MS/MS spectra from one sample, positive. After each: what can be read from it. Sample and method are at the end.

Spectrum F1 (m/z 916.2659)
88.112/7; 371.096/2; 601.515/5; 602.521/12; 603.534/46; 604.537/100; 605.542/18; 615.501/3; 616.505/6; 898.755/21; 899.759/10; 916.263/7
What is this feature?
Likely siloxane background ion. This scan alone may not settle the call. Observed at 10.0 min.

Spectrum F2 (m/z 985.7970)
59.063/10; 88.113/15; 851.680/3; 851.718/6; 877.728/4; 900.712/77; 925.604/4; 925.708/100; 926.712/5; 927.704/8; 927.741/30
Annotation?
Ion formula probably C63H105N2O6+. This ion alone may not settle the call. Observed at 10.0 min.

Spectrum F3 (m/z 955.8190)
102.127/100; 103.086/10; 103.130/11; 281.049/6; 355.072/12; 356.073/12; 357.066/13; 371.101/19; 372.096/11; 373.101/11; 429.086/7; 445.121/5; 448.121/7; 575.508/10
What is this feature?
Low-mass fragments fit 103.086 C4H11N2O+, 102.127 C6H16N+. Formula: undetermined. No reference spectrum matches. Observed at 10.1 min.

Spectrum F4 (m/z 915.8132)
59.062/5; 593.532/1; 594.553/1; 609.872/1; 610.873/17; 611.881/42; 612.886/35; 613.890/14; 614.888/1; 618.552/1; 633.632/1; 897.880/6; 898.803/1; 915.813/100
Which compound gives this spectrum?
Ion formula probably C57H107N2O6+. This ion alone may not settle the call. Observed at 10.5 min.

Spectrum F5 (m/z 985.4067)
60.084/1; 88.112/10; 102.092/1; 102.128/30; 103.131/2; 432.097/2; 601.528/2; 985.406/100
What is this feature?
Low-mass fragments fit 102.128 C6H16N+, 88.112 C5H14N+. Formula: undetermined. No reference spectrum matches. Observed at 10.5 min.

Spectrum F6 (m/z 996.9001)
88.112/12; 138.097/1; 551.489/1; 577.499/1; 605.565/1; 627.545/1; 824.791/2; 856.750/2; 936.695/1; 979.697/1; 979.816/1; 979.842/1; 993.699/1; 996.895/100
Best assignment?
Ion formula probably C64H118NO6+. Observed at 10.6 min.

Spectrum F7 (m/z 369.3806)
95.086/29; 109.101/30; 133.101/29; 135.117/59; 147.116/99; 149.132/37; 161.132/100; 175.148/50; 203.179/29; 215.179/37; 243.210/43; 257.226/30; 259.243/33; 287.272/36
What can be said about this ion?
Low-mass fragments fit 161.132 C12H17+, 147.116 C11H15+, 135.117 C10H15+. Formula: undetermined. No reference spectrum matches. Observed at 10.6 min.

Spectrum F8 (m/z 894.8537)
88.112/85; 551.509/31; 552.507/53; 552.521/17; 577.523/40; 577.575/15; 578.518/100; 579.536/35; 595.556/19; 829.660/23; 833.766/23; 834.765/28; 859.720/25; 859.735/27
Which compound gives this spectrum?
Ion formula C56H112NO6+; adduct and structure open. This scan alone may not settle the call. Observed at 10.6 min.

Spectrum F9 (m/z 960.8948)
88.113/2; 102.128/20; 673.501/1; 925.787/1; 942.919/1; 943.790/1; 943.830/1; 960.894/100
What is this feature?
Ion formula probably C61H118NO6+. Class: Glycerolipids. Observed at 10.7 min.

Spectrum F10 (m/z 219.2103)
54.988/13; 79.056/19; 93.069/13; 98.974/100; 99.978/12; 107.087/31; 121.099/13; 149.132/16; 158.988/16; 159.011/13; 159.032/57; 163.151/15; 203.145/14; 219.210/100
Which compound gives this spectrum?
Ion formula probably C16H27+. The call may need more than this one scan. Observed at 10.7 min.

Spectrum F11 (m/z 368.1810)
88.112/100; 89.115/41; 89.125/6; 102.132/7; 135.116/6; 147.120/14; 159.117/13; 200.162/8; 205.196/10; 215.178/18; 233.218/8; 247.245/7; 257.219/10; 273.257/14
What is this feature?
Low-mass fragments fit 159.117 C12H15+, 135.116 C10H15+, 88.112 C5H14N+. Formula: undetermined. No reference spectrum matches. Observed at 10.7 min.

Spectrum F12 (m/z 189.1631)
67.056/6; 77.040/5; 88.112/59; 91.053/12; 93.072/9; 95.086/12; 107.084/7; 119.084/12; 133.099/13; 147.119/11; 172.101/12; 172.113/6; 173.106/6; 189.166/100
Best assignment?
Low-mass fragments fit 95.086 C7H11+, 91.053 C7H7+. Possible markers: 91.053 (benzyl or tropylium). Formula: undetermined. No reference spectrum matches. Observed at 11.0 min.

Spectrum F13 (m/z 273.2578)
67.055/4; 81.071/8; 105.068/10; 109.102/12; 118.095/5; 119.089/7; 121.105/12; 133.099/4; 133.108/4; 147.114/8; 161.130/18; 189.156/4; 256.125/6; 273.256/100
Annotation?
Ion formula probably C20H33+. Observed at 11.0 min.

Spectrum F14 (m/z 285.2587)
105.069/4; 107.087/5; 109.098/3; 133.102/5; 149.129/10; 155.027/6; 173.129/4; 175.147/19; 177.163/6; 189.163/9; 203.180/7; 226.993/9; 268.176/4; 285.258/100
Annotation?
Ion formula probably C21H33+. Observed at 11.0 min.

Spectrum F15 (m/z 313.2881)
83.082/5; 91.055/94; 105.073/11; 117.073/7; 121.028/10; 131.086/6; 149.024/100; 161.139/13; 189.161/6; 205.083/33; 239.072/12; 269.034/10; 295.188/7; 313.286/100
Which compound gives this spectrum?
Low-mass fragments fit 131.086 C10H11+, 91.055 C7H7+. Possible markers: 91.055 (benzyl or tropylium). Formula: undetermined. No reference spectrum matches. Observed at 11.0 min.

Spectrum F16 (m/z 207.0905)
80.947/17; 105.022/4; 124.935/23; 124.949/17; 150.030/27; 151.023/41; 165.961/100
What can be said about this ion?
Likely inorganic or metal-containing ion. Observed at 11.2 min.

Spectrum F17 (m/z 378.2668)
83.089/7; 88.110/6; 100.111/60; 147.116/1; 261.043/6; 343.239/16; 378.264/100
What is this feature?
Low-mass fragments fit 100.111 C6H14N+. Candidate ion formulas, none certain: C19H40NO4S+, score 0.16. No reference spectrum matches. Observed at 11.2 min.

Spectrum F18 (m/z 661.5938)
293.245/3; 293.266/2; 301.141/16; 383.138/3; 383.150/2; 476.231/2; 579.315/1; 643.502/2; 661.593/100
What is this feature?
Ion formula probably C44H78NaO2+. This ion alone may not settle the call. Observed at 11.2 min.

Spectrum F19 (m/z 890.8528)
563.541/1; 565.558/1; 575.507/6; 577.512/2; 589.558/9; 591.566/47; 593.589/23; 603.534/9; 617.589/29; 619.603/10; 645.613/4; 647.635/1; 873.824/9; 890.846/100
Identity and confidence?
Mass differences fit NH3 to 873.824. Ion formula C57H112NO5+; adduct and structure open. Class: Glycerolipids. Observed at 11.2 min.

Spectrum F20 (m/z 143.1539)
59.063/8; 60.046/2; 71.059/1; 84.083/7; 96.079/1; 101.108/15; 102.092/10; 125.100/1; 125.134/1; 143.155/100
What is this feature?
Ion formula probably C8H19N2+. The call may need more than this one scan. Observed at 11.5 min.

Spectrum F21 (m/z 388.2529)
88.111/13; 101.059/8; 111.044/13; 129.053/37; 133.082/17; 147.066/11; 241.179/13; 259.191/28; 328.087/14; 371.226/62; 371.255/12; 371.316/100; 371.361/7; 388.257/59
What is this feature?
Mass differences fit NH3 to 371.226. Low-mass fragments fit 111.044 C6H7O2+, 88.111 C5H14N+. Formula: undetermined. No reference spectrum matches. Observed at 11.5 min.

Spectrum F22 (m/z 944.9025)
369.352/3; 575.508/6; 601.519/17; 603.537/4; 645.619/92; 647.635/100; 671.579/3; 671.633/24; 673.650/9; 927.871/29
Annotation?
Mass differences fit NH3 to 927.871. Ion formula probably C61H118NO5+. Observed at 11.5 min.

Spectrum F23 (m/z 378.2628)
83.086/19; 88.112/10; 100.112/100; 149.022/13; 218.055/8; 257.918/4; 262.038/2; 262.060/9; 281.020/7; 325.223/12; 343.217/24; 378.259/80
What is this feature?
Low-mass fragments fit 100.112 C6H14N+, 88.112 C5H14N+, 83.086 C6H11+. Candidate ion formulas, none certain: C22H36NO4+, score 0.29. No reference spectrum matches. Observed at 11.6 min.

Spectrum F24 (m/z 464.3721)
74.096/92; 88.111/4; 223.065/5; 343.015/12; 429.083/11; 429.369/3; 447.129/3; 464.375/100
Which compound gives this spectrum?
Ion formula probably C28H50NO4+. Class: Steroids and steroid derivatives. Observed at 11.6 min.

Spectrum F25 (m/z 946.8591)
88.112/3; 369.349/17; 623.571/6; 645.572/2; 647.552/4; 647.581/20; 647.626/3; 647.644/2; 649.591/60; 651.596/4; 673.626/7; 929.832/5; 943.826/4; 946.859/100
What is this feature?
Ion formula probably C63H112NO4+. Observed at 11.6 min.

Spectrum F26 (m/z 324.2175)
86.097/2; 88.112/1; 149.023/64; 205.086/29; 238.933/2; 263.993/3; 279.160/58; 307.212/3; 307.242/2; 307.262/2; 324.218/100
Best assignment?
Mass differences fit C2H7N to 279.160. Ion formula probably C18H30NO4+. The call may need more than this one scan. Observed at 11.7 min.
Chance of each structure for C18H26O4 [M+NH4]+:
- Dipentyl phthalate, CCCCCOC(=O)c1ccccc1C(=O)OCCCCC: 0.28
- something else: 0.72

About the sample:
Sample: run type: pooled QC; method: positive mode QTOF
Dataset: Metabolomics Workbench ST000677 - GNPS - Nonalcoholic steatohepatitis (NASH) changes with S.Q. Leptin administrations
Tags: Metabolomics Workbench, ST000677, MS analysis
MassIVE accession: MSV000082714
